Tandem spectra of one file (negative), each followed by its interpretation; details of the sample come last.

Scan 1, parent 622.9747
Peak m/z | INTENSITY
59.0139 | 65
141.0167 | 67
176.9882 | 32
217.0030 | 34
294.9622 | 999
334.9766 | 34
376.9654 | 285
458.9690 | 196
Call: Likely inorganic or metal-containing ion.

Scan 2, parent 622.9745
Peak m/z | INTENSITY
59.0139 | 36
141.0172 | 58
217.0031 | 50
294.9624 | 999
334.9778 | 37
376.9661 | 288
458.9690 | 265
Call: Likely inorganic or metal-containing ion.

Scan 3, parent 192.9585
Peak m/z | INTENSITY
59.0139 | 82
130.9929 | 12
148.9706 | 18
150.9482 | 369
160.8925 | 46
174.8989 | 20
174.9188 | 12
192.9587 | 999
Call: Likely inorganic or metal-containing ion.

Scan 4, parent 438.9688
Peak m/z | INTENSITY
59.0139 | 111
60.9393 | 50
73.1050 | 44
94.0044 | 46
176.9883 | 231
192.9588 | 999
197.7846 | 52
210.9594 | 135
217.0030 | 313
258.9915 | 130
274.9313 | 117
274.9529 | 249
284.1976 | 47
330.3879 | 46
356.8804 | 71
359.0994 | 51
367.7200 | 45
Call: Likely inorganic or metal-containing ion.

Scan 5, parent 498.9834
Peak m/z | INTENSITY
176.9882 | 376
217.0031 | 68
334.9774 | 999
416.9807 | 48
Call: Likely inorganic or metal-containing ion.

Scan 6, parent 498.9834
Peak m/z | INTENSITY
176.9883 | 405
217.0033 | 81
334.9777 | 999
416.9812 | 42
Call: Likely inorganic or metal-containing ion.

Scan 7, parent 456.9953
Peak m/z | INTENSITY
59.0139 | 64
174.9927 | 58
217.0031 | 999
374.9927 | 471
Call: Likely metal adduct ion.

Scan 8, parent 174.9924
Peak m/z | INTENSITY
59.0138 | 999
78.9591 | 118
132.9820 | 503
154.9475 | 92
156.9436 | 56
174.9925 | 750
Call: Likely inorganic or metal-containing ion.

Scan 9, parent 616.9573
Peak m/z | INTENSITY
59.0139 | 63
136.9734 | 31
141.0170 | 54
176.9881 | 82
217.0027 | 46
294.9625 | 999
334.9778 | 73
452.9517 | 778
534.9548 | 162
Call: Likely inorganic or metal-containing ion.

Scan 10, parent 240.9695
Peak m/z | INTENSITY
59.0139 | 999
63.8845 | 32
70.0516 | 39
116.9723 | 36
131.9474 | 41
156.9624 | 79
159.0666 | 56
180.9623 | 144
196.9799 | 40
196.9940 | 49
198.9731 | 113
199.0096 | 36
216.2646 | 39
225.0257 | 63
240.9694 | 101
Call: Not annotated.

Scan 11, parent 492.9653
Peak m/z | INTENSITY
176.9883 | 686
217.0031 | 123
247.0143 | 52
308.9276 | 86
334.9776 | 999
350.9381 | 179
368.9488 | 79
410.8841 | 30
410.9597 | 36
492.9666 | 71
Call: Likely inorganic or metal-containing ion.
